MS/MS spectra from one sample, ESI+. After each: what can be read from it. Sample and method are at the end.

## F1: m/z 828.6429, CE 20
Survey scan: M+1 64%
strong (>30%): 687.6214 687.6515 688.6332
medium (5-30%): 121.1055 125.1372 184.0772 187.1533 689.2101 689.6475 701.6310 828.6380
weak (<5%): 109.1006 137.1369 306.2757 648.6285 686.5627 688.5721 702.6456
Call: Ion formula C47H91NO8P+; adduct and structure open. Likely class: Glycerophospholipids. A better scan would help confirm this. Elutes at 6.1 min.
Assigned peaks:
- 109.1006 C8H13+
- 648.6285 C42H82NO3+ (C5H9O5P lost)
- 688.6332 C41H87NO4P+ (C6H4O4 lost)
- 689.6475 C45H85O4+ (C2H6NO4P lost)
- 828.6380 precursor

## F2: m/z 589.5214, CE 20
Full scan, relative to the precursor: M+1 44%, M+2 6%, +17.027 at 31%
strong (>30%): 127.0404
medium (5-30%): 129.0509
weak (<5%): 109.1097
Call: Tentative composition C38H69O4+. A better scan would help confirm this. Elutes at 6.0 min.

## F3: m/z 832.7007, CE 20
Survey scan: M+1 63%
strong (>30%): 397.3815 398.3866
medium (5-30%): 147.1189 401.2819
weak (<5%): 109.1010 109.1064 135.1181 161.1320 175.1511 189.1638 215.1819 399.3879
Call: [M+NH4]+ of C51H90O7; probably Sitoindoside I, CCCCCCCCCCCCCCCC(=O)OCC1OC(OC2CCC3(C)C(=CCC4C3CCC3(C)C(C(C)CCC(CC)C(C)C)CCC43)C2)C(O)C(O)C1O or a near isomer. A better scan would help confirm this. Elutes at 6.2 min.
Structure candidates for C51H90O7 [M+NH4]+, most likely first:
- Sitoindoside I, CCCCCCCCCCCCCCCC(=O)OCC1OC(OC2CCC3(C)C(=CCC4C3CCC3(C)C(C(C)CCC(CC)C(C)C)CCC43)C2)C(O)C(O)C1O, p=0.39
- not listed, p=0.61
Assigned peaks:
- 397.3815 C29H49+
- 401.2819 C29H37O+

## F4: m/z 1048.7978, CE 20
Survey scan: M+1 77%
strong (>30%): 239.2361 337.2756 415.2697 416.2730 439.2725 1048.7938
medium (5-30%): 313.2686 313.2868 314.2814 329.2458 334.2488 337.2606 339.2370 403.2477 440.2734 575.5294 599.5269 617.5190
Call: Unassigned. Elutes at 6.2 min.

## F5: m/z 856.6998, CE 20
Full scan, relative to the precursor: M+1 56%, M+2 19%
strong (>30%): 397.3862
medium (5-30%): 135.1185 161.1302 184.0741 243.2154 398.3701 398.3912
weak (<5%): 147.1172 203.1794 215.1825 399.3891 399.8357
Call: Ion formula C53H94NO7+; adduct and structure open. A better scan would help confirm this. Elutes at 6.0 min.

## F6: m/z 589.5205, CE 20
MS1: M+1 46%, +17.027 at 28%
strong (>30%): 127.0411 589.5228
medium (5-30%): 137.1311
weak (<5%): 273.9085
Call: Tentative composition C38H69O4+. A better scan would help confirm this. Some main peaks are unassigned, so the spectrum may be mixed. Elutes at 6.0 min.

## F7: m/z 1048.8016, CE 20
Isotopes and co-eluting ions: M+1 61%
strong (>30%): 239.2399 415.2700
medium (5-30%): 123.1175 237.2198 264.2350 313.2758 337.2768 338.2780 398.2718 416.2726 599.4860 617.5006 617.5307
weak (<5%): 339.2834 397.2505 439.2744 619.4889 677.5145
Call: Tentative composition C61H110NO12+. Elutes at 6.2 min.
Assigned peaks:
- 123.1175 C9H15+
- 337.2768 C24H35N+•
- 397.2505 C29H33O+
- 415.2700 C22H39O7+
- 599.4860 C35H67O7+
- 617.5006 C35H69O8+

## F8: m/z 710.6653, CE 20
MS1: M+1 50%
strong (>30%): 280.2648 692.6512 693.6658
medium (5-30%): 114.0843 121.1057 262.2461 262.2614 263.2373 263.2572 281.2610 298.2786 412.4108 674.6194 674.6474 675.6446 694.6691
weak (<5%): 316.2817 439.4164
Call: Ion formula C44H88NO5+; adduct and structure open. A better scan would help confirm this. Elutes at 6.2 min.

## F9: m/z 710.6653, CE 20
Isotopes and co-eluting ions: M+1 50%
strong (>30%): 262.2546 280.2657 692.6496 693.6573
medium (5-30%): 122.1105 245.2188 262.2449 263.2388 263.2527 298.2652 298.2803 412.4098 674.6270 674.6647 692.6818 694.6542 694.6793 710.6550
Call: Ion formula C44H88NO5+; adduct and structure open. A better scan would help confirm this. Elutes at 6.2 min.

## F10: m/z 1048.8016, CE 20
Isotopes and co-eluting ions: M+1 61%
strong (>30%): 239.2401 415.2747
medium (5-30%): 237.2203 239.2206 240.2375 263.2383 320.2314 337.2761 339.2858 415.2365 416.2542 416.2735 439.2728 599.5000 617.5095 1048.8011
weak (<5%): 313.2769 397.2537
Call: Ion formula C61H110NO12+; adduct and structure open. A better scan would help confirm this. Elutes at 6.2 min.

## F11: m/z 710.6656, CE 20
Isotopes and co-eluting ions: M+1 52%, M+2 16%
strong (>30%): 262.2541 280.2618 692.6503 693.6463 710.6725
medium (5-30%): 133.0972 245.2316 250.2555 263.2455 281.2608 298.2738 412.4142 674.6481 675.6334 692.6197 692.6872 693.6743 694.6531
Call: Losses from the precursor: 2 H2O to 674.6481. Low-mass fragments fit 133.0972 C5H13N2O2+. Elutes at 6.2 min.

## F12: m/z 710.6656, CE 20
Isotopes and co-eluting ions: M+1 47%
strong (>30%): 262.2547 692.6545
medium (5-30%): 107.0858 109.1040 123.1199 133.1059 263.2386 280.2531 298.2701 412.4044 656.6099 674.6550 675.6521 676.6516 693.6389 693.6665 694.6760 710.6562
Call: Tentatively the lipid Cer 44:1;O4 (C44H87NO5, [M+H]+). Elutes at 6.2 min.
Assigned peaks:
- 107.0858 C8H11+
- 656.6099 C44H80O3+•
- 692.6545 C44H86NO4+ (H2O lost)
- 693.6389 C44H85O5+ (NH3 lost)

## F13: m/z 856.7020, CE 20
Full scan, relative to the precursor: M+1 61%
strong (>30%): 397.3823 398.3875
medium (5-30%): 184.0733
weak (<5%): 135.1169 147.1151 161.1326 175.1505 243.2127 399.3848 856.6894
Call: Tentatively CCCCCC=CCC=CCCCCCCCC(=O)OCC1OC(OC2CCC3(C)C(=CCC4C3CCC3(C)C(C(C)CCC(CC)C(C)C)CCC43)C2)C(O)C(O)C1O or a related isomer (C53H90O7, [M+NH4]+). Likely class: Steroids and steroid derivatives. Elutes at 6.0 min.
Structure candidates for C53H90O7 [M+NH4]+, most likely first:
- CCCCCC=CCC=CCCCCCCCC(=O)OCC1OC(OC2CCC3(C)C(=CCC4C3CCC3(C)C(C(C)CCC(CC)C(C)C)CCC43)C2)C(O)C(O)C1O, p=0.63
- CCCCCC=CCC=CCCCCCCCC(=O)OC1C(O)C(CO)OC(OC2CCC3(C)C(=CCC4C3CCC3(C)C(C(C)CCC(CC)C(C)C)CCC43)C2)C1O, p=0.09
- not listed, p=0.28
Assigned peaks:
- 135.1169 C10H15+
- 161.1326 C12H17+
- 397.3823 C29H49+

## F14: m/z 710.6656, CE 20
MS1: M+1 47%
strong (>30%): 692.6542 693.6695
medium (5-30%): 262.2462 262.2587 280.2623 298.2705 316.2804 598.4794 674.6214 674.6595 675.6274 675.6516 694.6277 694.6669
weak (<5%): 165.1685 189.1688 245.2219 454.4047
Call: Tentatively the lipid Cer 44:1;O4 (C44H87NO5, [M+H]+). Elutes at 6.2 min.
Assigned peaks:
- 280.2623 C18H34NO+
- 675.6274 C44H83O4+ (H2O + NH3 lost)
- 692.6542 C44H86NO4+ (H2O lost)

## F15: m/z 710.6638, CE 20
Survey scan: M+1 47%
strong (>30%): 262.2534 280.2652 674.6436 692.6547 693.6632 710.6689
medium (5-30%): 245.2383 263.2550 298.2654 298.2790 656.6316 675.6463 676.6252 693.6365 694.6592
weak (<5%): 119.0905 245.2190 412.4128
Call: C44H88NO5+; most likely C44H87NO5 as [M+H]+. No structure assigned. Elutes at 6.2 min.
Assigned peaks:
- 262.2534 C18H32N+
- 412.4128 C26H54NO2+
- 674.6436 C44H84NO3+ (2 H2O lost)
- 676.6252 C43H82NO4+ (CH6O lost)
- 692.6547 C44H86NO4+ (H2O lost)
- 693.6365 C44H85O5+ (NH3 lost)
- 710.6689 precursor

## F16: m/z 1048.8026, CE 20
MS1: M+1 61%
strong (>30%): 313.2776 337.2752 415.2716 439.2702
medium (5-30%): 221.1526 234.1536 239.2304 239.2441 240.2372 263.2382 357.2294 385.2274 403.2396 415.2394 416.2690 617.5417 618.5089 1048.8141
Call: Tentative composition C61H110NO12+. Elutes at 6.2 min.
Assigned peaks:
- 221.1526 C14H21O2+
- 263.2382 C18H31O+
- 313.2776 C22H35N+•
- 337.2752 C21H37O3+
- 415.2716 C25H37NO4+•
- 416.2690 C29H36O2+•
- 439.2702 C24H39O7+
- 618.5089 C38H68NO5+
- 1048.8141 precursor

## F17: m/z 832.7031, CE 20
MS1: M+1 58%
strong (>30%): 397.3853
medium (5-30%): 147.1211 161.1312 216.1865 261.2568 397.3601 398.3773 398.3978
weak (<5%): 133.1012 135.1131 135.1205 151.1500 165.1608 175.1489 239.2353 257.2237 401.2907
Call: Ion formula C51H94NO7+; adduct and structure open. A better scan would help confirm this. Elutes at 6.2 min.

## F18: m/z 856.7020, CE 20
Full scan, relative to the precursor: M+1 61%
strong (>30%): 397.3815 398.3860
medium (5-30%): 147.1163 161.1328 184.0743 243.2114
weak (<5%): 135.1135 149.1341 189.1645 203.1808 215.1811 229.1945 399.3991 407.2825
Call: Tentatively CCCCCC=CCC=CCCCCCCCC(=O)OCC1OC(OC2CCC3(C)C(=CCC4C3CCC3(C)C(C(C)CCC(CC)C(C)C)CCC43)C2)C(O)C(O)C1O or a related isomer (C53H90O7, [M+NH4]+). Elutes at 6.0 min.
Structure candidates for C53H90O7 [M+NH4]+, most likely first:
- CCCCCC=CCC=CCCCCCCCC(=O)OCC1OC(OC2CCC3(C)C(=CCC4C3CCC3(C)C(C(C)CCC(CC)C(C)C)CCC43)C2)C(O)C(O)C1O, p=0.63
- CCCCCC=CCC=CCCCCCCCC(=O)OC1C(O)C(CO)OC(OC2CCC3(C)C(=CCC4C3CCC3(C)C(C(C)CCC(CC)C(C)C)CCC43)C2)C1O, p=0.09
- not listed, p=0.28
Assigned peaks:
- 147.1163 C11H15+
- 161.1328 C12H17+
- 243.2114 C18H27+
- 397.3815 C29H49+

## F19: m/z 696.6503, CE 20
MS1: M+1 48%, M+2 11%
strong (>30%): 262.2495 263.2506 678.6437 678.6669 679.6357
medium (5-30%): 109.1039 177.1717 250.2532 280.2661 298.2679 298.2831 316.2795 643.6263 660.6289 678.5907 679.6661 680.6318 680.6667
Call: Ion formula C43H86NO5+; adduct and structure open. Elutes at 6.0 min.

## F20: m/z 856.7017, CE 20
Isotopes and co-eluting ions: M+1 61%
strong (>30%): 184.0749 397.3830
medium (5-30%): 389.2643 397.3636 398.3935 399.3943 407.2862 425.2902 786.6407
weak (<5%): 149.1381 161.1397 203.1847 274.2097 299.2447 407.2673 694.6822 714.6406 715.6613
Call: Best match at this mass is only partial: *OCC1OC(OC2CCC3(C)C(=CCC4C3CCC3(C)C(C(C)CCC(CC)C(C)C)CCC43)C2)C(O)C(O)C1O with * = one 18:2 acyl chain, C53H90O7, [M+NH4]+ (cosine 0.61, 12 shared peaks). Elutes at 6.0 min.

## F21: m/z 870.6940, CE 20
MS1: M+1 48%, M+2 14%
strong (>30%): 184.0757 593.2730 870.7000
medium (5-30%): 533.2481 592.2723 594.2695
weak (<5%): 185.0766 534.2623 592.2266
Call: Lipid PC 42:2 (C50H96NO8P, [M+H]+); chains and positions are not fixed. Elutes at 6.4 min.

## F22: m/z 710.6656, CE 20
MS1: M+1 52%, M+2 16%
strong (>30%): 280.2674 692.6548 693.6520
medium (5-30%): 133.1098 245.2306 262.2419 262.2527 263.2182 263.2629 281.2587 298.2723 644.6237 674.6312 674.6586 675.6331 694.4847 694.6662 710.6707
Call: Tentatively the lipid Cer 44:1;O4 (C44H87NO5, [M+H]+). A better scan would help confirm this. Elutes at 6.2 min.
Assigned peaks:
- 262.2527 C18H32N+
- 692.6548 C44H86NO4+ (H2O lost)
- 710.6707 precursor

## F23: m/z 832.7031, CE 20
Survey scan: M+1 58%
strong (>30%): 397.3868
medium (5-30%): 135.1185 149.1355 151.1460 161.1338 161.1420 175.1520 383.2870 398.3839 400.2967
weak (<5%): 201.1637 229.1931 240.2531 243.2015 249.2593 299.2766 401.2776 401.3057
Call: Ion formula C51H94NO7+; adduct and structure open. A better scan would help confirm this. Elutes at 6.2 min.

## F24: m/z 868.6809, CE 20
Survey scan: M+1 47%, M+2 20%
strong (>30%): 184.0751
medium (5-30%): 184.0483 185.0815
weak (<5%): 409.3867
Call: C50H95NO8P+; most likely C50H94NO8P as [M+H]+. No structure assigned. Likely class: Glycerophospholipids. Elutes at 6.0 min.
Assigned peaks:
- 184.0751 C12H10NO+
- 185.0815 C9H13O4+

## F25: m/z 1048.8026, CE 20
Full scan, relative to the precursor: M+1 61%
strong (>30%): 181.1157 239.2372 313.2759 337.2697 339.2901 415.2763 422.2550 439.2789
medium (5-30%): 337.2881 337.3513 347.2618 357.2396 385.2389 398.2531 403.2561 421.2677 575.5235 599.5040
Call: Ion formula C61H110NO12+; adduct and structure open. A better scan would help confirm this. Elutes at 6.2 min.
Assigned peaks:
- 239.2372 C16H31O+
- 313.2759 C22H35N+•
- 337.2881 C25H37+
- 339.2901 C21H39O3+
- 347.2618 C25H33N+•
- 385.2389 C24H33O4+
- 398.2531 C21H36NO6+
- 422.2550 C23H36NO6+
- 599.5040 C39H67O4+

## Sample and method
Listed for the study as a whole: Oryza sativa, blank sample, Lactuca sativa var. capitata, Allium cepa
Acquired on: Waters Xevo G2 Q-Tof
This injection: tissue: leaf, stem; organism: Lactuca sativa var. capitata
Data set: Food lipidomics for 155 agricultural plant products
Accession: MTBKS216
